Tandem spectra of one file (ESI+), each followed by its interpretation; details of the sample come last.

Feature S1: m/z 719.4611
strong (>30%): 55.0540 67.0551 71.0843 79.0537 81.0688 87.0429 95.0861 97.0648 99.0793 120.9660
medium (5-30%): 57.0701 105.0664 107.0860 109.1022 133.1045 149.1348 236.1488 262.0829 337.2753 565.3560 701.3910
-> C39H69NaO8P+; most likely C39H69O8P as [M+Na]+. No structure assigned. Class: Glycerophospholipids. This scan alone may not settle the call. Retention time: 1510 s.
Peak assignments: 262.0829 C14H14O5+•; 109.1022 C8H13+; 107.0860 C8H11+; 97.0648 C6H9O+; 95.0861 C7H11+; 79.0537 C6H7+; 67.0551 C5H7+; 57.0701 C4H9+; 55.0540 C4H7+

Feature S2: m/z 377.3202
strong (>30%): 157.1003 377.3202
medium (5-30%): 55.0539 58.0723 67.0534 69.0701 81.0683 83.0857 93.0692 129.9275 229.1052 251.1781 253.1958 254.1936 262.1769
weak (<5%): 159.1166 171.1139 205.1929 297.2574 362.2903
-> Ion formula probably C28H41+. This scan alone may not settle the call. Retention time: 1491 s.

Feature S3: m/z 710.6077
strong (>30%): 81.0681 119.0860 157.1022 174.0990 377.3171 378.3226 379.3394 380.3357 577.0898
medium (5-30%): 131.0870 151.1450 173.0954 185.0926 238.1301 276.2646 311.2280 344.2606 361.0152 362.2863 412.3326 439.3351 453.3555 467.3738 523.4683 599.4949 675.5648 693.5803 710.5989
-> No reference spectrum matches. No confident formula. Neutral losses: NH3 to 693.5803. Small ions: 119.0860 C9H11+. Retention time: 1483 s.

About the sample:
Organism or sample type: Tolypocladium inflatum
Acquired on: 6545 Q-TOF LC/MS
Study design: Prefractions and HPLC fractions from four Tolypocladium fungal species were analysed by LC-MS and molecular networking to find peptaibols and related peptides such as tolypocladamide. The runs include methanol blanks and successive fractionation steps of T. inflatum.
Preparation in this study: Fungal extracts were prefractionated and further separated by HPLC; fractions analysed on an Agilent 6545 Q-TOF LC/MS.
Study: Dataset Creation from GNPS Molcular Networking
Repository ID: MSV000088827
